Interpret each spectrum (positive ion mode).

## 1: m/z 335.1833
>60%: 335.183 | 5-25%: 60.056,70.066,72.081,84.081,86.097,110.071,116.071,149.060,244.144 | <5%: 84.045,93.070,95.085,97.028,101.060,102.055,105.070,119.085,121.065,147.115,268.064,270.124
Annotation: Low-mass fragments fit 119.085 C9H11+, 116.071 C5H10NO2+, 105.070 C8H9+, 102.055 C4H8NO2+, 95.085 C7H11+, 93.070 C7H9+, 86.097 C5H12N+, 84.081 C5H10N+, 84.045 C4H6NO+, 72.081 C4H10N+, 70.066 C4H8N+. RT 100 s.

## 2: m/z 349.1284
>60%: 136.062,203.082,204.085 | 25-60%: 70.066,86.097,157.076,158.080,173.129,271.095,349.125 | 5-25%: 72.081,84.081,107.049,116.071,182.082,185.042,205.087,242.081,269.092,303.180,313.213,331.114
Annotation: Low-mass fragments fit 157.076 C10H9N2+, 116.071 C5H10NO2+, 86.097 C5H12N+, 84.081 C5H10N+, 72.081 C4H10N+, 70.066 C4H8N+. RT 100 s.

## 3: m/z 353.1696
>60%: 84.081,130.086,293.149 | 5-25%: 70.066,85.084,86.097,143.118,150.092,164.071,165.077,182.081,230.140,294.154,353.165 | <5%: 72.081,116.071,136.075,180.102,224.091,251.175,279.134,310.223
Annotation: Candidate ion formulas, none certain: C17H25N2O6+ 0.39. Precursor loses C2H4O2 to 293.149. Low-mass fragments fit 150.092 C9H12NO+, 86.097 C5H12N+, 84.081 C5H10N+, 70.066 C4H8N+. RT 102 s.

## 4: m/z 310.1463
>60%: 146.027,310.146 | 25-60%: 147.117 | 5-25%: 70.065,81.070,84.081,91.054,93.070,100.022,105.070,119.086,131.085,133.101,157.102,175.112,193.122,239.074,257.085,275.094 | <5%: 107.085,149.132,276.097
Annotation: Low-mass fragments fit 157.102 C12H13+, 149.132 C11H17+, 147.117 C11H15+, 131.085 C10H11+, 119.086 C9H11+, 107.085 C8H11+, 105.070 C8H9+, 93.070 C7H9+, 91.054 C7H7+, 84.081 C5H10N+, 81.070 C6H9+, 70.065 C4H8N+. RT 102 s.

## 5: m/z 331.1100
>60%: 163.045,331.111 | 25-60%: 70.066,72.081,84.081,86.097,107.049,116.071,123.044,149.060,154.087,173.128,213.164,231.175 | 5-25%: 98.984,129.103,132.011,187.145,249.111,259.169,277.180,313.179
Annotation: Low-mass fragments fit 154.087 C8H12NO2+, 129.103 C6H13N2O+, 116.071 C5H10NO2+, 86.097 C5H12N+, 84.081 C5H10N+, 72.081 C4H10N+, 70.066 C4H8N+. RT 102 s.

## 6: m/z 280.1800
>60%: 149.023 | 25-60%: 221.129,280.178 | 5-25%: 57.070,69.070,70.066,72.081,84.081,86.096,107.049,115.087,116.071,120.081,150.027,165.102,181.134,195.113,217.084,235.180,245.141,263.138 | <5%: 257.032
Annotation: Low-mass fragments fit 120.081 C8H10N+, 116.071 C5H10NO2+, 115.087 C5H11N2O+, 86.096 C5H12N+, 84.081 C5H10N+, 72.081 C4H10N+, 70.066 C4H8N+, 69.070 C5H9+, 57.070 C4H9+. RT 102 s.

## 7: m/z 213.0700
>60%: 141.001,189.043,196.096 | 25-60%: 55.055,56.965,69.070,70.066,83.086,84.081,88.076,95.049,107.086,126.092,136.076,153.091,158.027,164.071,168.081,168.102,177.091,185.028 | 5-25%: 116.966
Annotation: Low-mass fragments fit 107.086 C8H11+, 88.076 C4H10NO+, 84.081 C5H10N+, 83.086 C6H11+, 70.066 C4H8N+, 69.070 C5H9+, 55.055 C4H7+. RT 103 s.

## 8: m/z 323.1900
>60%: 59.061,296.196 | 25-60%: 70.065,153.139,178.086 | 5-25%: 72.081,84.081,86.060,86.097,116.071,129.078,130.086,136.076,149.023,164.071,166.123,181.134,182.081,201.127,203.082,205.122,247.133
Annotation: Low-mass fragments fit 166.123 C10H16NO+, 153.139 C9H17N2+, 116.071 C5H10NO2+, 86.097 C5H12N+, 86.060 C4H8NO+, 84.081 C5H10N+, 72.081 C4H10N+, 70.065 C4H8N+, 59.061 C2H7N2+. RT 103 s.

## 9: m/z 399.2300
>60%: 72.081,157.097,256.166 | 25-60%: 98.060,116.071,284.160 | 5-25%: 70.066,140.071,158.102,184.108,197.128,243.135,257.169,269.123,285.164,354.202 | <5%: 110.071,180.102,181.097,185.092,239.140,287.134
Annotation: Low-mass fragments fit 116.071 C5H10NO2+, 72.081 C4H10N+, 70.066 C4H8N+. RT 104 s.

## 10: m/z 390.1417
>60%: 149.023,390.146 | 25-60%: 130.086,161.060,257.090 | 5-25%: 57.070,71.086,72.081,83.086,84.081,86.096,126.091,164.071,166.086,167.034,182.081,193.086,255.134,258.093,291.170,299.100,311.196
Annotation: Low-mass fragments fit 86.096 C5H12N+, 84.081 C5H10N+, 83.086 C6H11+, 72.081 C4H10N+, 71.086 C5H11+, 57.070 C4H9+. RT 104 s.

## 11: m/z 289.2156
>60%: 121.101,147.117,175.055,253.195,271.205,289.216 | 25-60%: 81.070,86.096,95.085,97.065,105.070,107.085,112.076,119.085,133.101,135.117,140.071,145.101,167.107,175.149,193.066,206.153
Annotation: Precursor loses H2O to 271.205, 2 H2O to 253.195. Low-mass fragments fit 147.117 C11H15+, 145.101 C11H13+, 135.117 C10H15+, 119.085 C9H11+, 107.085 C8H11+, 105.070 C8H9+, 95.085 C7H11+, 86.096 C5H12N+, 81.070 C6H9+. RT 104 s.

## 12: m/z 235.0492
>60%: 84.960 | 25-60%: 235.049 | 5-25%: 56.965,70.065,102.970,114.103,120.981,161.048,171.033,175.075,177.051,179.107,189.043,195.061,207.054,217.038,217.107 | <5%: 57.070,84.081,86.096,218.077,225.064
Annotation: Reads as calcium adduct ion (CaC7H15O6+). RT 105 s.

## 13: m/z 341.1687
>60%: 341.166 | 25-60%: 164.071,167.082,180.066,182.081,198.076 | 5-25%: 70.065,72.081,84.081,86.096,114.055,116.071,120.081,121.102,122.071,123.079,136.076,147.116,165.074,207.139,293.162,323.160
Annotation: Candidate ion formulas, none certain: C16H25N2O6+ 0.34. Low-mass fragments fit 147.116 C11H15+, 122.071 C6H8N3+, 120.081 C8H10N+, 116.071 C5H10NO2+, 114.055 C5H8NO2+, 86.096 C5H12N+, 84.081 C5H10N+, 72.081 C4H10N+, 70.065 C4H8N+. RT 105 s.

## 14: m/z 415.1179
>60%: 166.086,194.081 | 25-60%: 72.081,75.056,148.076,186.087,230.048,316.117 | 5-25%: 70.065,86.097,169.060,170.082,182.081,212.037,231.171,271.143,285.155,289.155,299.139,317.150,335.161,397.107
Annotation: Candidate ion formulas, none certain: C18H19N6O4S+ 0.11. Precursor loses H2O to 397.107, SO3 to 335.161, C8H13NO5 to 212.037. Low-mass fragments fit 170.082 C8H12NO3+, 169.060 C7H9N2O3+, 86.097 C5H12N+, 75.056 C2H7N2O+, 72.081 C4H10N+, 70.065 C4H8N+. RT 106 s.

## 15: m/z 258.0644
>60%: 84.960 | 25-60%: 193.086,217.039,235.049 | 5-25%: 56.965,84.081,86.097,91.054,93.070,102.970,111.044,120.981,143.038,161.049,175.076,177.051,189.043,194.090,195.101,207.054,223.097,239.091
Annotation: Reads as calcium adduct ion (CaC9H16NO5+). RT 106 s.

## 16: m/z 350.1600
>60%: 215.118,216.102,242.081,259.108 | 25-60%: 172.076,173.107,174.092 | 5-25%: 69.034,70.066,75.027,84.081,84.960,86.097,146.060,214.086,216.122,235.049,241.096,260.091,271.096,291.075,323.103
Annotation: Ion formula probably C18H24NO6+. This scan alone may not settle the call. RT 106 s.

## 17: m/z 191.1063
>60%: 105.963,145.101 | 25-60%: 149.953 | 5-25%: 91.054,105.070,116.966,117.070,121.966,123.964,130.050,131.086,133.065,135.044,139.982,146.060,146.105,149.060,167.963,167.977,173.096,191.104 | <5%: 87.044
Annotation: Ion formula probably C12H15O2+. Possibly formed in the source. RT 107 s.

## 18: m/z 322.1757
>60%: 181.097 [C9H13N2O2+ (loss of C7H11NO2)] | 25-60%: 138.091 [C8H12NO+ (loss of C8H12N2O3)],168.066 [C8H10NO3+ (loss of C8H14N2O)],185.092 [C8H13N2O3+ (loss of C8H11NO)] | 5-25%: 70.065 [C4H8N+],86.097 [C5H12N+],121.065 [C8H9O+],163.086 [C9H11N2O+ (loss of C7H13NO3)],170.081 [C8H12NO3+ (loss of C8H12N2O)],182.101,304.122,322.176 [precursor] | <5%: 72.081,84.081 [C5H10N+],108.044 [C6H6NO+],124.076,134.097,139.075,139.095,149.060,157.061 [C6H9N2O3+ (loss of C10H15NO)],169.069
Annotation: Ion formula probably C16H24N3O4+. This scan alone may not settle the call. RT 107 s.
Candidates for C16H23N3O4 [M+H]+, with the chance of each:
- CC(=O)NC(Cc1ccccc1)C(=O)NC(CCCN)C(=O)O (in silico) (0.11)
- something else (0.89)

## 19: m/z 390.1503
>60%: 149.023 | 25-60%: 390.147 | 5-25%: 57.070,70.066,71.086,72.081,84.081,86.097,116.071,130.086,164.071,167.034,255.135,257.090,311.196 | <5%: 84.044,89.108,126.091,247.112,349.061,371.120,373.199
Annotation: Candidate ion formulas, none certain: C15H24N3O9+ 0.50. The first would be C15H23N3O9 as [M+H]+. If C15H24N3O9+: assigned ions: 255.135 C12H19N2O4+, 167.034 C8H7O4+, 164.071 C9H10NO2+, 149.023 C8H5O3+, 130.086 C6H12NO2+, 116.071 C5H10NO2+, 86.097 C5H12N+, 84.081 C5H10N+, 84.044 C4H6NO+, 72.081 C4H10N+, 71.086 C5H11+, 70.066 C4H8N+, 57.070 C4H9+. RT 108 s.

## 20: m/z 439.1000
>60%: 439.102 [precursor] | 25-60%: 70.065 [C4H8N+],243.087,341.123 | 5-25%: 72.081 [C4H10N+],81.034 [C5H5O+],84.081 [C5H10N+],86.097 [C5H12N+],98.985,99.044 [C5H7O2+],110.071 [C5H8N3+],116.071 [C5H10NO2+],130.087 [C6H12NO2+],136.075 [C8H10NO+],147.044 [C9H7O2+],204.102 [C12H14NO2+],213.123,323.111,359.140,383.385,396.096 [C16H19N3O7P+ (loss of HNCO)],421.089 [C17H18N4O7P+ (loss of H2O)]
Annotation: C17H20N4O8P+; most likely C17H19N4O8P as [M+H]+. No structure assigned. RT 108 s.
Candidates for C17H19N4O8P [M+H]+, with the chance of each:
- Cc1cc2nc3c(O)nc(=O)nc-3n(CC(O)C(O)C3COP(=O)(O)O3)c2cc1C (0.14)
- Cc1cc2nc3c(=O)[nH]c(=O)nc-3n(CC(O)C3OP(=O)(O)OCC3O)c2cc1C (in silico) (0.03)
- something else (0.83)

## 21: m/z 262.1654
>60%: 116.071 [C5H10NO2+ (loss of C7H14O3)],120.081 [C8H10N+ (loss of C4H14O5)],184.133 [C10H18NO2+ (loss of C2H6O3)] | 25-60%: 70.066 [C4H8N+ (loss of C8H16O5)],191.106 [C12H15O2+ (loss of H9NO3)],209.117 [C12H17O3+ (loss of 2 H2O + NH3)],262.167 [precursor] | 5-25%: 72.081 [C4H10N+ (loss of C8H14O5)],81.070 [C6H9+ (loss of C6H15NO5)],84.081 [C5H10N+ (loss of C7H14O5)],86.097 [C5H12N+ (loss of C7H12O5)],95.086 [C7H11+ (loss of C5H13NO5)],97.065 [C6H9O+ (loss of C6H15NO4)],105.070 [C8H9+ (loss of C4H15NO5)],107.049 [C7H7O+ (loss of C5H17NO4)],130.065 [C9H8N+ (loss of C3H16O5)],131.086 [C10H11+ (loss of C2H13NO5)],145.100 [C11H13+ (loss of CH11NO5)],149.097 [C10H13O+ (loss of C2H11NO4)],173.096 [C12H13O+ (loss of H11NO4)],182.154 [C11H20NO+ (loss of CH4O4)],226.144 [C12H20NO3+ (loss of 2 H2O)]
Annotation: C12H24NO5+; most likely C12H23NO5 as [M+H]+. No structure assigned. RT 110 s.

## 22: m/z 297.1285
>60%: 120.081,297.124 | 25-60%: 251.175,251.212 | 5-25%: 70.065,72.081,81.070,84.081,86.097,110.071,121.084,139.050,150.058,167.154,168.065 | <5%: 55.055,116.071,121.065,136.062,203.082,232.928,252.214
Annotation: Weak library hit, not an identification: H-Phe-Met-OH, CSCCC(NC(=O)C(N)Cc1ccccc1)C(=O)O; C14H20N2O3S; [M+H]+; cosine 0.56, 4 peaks. Low-mass fragments fit 120.081 C8H10N+, 86.097 C5H12N+, 84.081 C5H10N+, 81.070 C6H9+, 72.081 C4H10N+, 70.065 C4H8N+. RT 110 s.

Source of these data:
Source: Rattus norvegicus
MS platform: Q Exactive
Study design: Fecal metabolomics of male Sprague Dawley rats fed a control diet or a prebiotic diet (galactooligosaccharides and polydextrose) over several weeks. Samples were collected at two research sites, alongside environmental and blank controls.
Material: feces
Title: ONR RatStudy
MassIVE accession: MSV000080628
